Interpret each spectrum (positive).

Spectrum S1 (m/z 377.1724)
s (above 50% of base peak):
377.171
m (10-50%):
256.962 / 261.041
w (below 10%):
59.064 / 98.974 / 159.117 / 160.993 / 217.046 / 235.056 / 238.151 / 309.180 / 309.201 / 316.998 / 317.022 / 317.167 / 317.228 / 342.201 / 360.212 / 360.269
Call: Best ion formula, uncertain: C22H26NaO4+. This ion alone may not settle the call. It comes off at 1.5 min.

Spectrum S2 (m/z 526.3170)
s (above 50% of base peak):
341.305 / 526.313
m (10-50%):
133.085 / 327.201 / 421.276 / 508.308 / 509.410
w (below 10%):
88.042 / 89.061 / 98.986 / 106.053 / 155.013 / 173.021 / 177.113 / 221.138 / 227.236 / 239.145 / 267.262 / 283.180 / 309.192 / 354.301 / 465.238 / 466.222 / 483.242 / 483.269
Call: A weak lead: LPS 18:0, C24H48NO9P, [M+H]+. It comes off at 1.9 min.

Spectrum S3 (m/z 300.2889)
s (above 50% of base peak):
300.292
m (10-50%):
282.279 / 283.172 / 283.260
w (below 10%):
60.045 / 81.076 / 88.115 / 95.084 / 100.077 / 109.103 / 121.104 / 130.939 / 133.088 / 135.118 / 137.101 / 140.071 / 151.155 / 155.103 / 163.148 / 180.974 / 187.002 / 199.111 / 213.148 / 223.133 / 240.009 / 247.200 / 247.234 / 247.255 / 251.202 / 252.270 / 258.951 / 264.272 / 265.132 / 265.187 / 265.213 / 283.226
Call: Likely formula C18H37NO2 ([M+H]+, ion C18H38NO2+). It comes off at 1.4 min.

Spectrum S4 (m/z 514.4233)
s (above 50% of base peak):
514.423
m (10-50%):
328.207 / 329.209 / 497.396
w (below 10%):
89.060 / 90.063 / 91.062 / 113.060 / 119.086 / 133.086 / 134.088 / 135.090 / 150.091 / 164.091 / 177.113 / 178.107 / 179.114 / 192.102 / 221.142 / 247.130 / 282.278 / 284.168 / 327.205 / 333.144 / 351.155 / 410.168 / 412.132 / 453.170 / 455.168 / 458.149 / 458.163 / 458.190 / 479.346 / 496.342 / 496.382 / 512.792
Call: Precursor loses NH3 to 497.396. Fragments with one fitting formula: 119.086 C9H11+, 113.060 C6H9O2+, 89.060 C4H9O2+. It comes off at 1.7 min.

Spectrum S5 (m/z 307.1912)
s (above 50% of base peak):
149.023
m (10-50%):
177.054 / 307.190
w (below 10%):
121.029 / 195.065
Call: [M+H]+ of C18H26O4; a weak lead is 2-O-(3-methylbutyl) 1-O-pentyl benzene-1,2-dicarboxylate, CCCCCOC(=O)c1ccccc1C(=O)OCCC(C)C or something close to it. Confidence 0.51. It comes off at 1.7 min.
Annotated peaks: 307.190: C18H27O4+ (precursor) | 195.065: C10H11O4+ | 177.054: C10H9O3+ | 149.023: C8H5O3+

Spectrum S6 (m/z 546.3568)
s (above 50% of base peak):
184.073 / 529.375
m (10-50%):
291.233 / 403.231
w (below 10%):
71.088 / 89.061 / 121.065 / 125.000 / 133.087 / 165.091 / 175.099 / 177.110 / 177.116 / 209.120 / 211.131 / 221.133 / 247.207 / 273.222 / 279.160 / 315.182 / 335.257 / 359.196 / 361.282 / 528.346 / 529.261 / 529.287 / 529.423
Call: Likely formula C28H52NO7P ([M+H]+, ion C28H53NO7P+). It comes off at 1.4 min.

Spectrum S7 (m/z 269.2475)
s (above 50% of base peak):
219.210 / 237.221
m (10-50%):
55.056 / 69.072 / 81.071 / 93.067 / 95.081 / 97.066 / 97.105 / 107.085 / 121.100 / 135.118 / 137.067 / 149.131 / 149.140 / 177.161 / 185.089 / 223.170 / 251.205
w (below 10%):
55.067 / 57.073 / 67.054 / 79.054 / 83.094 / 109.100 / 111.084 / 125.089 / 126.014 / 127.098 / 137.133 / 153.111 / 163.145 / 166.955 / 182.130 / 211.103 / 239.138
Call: Precursor loses CH4O to 237.221. Fragments with one fitting formula: 137.133 C10H17+, 97.066 C6H9O+, 81.071 C6H9+, 67.054 C5H7+. It comes off at 1.8 min.

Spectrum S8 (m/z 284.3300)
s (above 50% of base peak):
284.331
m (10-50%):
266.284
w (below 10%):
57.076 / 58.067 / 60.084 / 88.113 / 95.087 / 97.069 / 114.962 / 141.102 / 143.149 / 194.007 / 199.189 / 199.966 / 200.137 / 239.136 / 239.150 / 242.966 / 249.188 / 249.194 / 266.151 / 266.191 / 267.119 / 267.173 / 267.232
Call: Fragments with one fitting formula: 88.113 C5H14N+. It comes off at 1.6 min.

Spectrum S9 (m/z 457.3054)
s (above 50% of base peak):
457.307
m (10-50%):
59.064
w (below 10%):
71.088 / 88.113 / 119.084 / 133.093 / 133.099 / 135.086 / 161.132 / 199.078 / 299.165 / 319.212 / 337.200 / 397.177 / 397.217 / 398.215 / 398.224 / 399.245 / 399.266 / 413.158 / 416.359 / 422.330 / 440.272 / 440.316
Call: Fragments with one fitting formula: 161.132 C12H17+, 88.113 C5H14N+. It comes off at 1.3 min.

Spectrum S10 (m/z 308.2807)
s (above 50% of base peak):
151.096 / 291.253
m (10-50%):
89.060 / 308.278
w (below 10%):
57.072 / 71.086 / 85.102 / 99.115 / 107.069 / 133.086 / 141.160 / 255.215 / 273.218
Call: Best ion formula, uncertain: C16H38NO4+. Confidence 0.69. It comes off at 1.3 min.
Annotated peaks: 308.278: C16H38NO4+ (precursor) | 291.253: C16H35O4+ loss of NH3 | 151.096: C6H15O4+ | 71.086: C5H11+
Ranked candidates for C16H34O4 [M+NH4]+: 2-[2-(2-decoxyethoxy)ethoxy]ethanol, CCCCCCCCCCOCCOCCOCCO, p=20% | 2-[2-[2-(3-methylnonoxy)ethoxy]ethoxy]ethanol, CCCCCCC(C)CCOCCOCCOCCO, p=4% | 2-[2-[2-(8-methylnonoxy)ethoxy]ethoxy]ethanol, CC(C)CCCCCCCOCCOCCOCCO, p=4% | 2-[2-[2-(2-methylnonoxy)ethoxy]ethoxy]ethanol, CCCCCCCC(C)COCCOCCOCCO, p=3% | not listed, p=69%

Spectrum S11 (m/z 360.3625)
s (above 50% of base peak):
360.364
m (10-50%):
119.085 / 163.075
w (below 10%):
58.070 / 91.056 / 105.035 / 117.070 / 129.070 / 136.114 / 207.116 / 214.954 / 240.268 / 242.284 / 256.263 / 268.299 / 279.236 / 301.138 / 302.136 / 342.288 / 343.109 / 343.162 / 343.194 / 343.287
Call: Likely formula C25H46N ([M]+, ion C25H46N+). It comes off at 1.5 min.

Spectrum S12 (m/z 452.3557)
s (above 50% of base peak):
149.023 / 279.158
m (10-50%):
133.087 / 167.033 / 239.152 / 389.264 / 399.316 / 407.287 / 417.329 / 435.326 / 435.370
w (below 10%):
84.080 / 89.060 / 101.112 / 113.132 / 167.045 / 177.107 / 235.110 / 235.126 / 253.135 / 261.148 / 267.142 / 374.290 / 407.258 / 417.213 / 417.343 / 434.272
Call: Fragments with one fitting formula: 133.087 C6H13O3+, 89.060 C4H9O2+. Often a marker: 133.087 (polyethylene glycol unit); isomers are possible. It comes off at 2.0 min.

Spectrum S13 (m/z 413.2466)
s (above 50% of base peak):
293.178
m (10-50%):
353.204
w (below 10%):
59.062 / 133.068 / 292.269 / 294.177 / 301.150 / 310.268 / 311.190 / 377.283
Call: Candidate ion formulas, none certain: C21H37N2O4S+ 0.16. It comes off at 1.7 min.

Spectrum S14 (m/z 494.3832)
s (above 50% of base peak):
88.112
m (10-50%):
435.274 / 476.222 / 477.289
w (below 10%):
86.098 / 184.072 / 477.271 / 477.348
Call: Fragments with one fitting formula: 88.112 C5H14N+. Candidate ion formulas, none certain: C29H52NO5+ 0.14. It comes off at 1.8 min.

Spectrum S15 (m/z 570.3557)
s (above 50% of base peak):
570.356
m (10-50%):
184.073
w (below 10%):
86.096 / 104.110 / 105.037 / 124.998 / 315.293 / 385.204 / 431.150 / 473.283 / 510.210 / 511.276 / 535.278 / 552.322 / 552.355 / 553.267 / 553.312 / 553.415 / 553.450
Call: Likely formula C30H52NO7P ([M+H]+, ion C30H53NO7P+). A better scan would help confirm this. Confidence 0.78. It comes off at 1.5 min.
Annotated peaks: 570.356: C30H53NO7P+ (precursor) | 184.073: C5H15NO4P+

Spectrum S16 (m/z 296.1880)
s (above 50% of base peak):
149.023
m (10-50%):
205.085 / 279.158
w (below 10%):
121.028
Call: [M+NH4]+ of C16H22O4; a weak lead is Dibutyl phthalate, CCCCOC(=O)c1ccccc1C(=O)OCCCC or something close to it. A better scan would help confirm this. Confidence 0.67. It comes off at 1.5 min.
Annotated peaks: 279.158: C16H23O4+ loss of NH3 | 149.023: C8H5O3+
Ranked candidates for C16H22O4 [M+NH4]+: Dibutyl phthalate, CCCCOC(=O)c1ccccc1C(=O)OCCCC, p=67% | not listed, p=33%

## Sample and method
Organism or sample type: Homo sapiens
Genotype: non-targeting shRNA control
Treatment: BSA-oleate
Dose: 200 µM oleate for 24 h
Strain: HuH-7_Lok
Material: HuH-7_Lok liver cell line cells
Medium: delipidated serum DMEM
Study: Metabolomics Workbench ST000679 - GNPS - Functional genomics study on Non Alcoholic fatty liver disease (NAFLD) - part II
Tags: Metabolomics Workbench, ST000679, MS analysis
Accession: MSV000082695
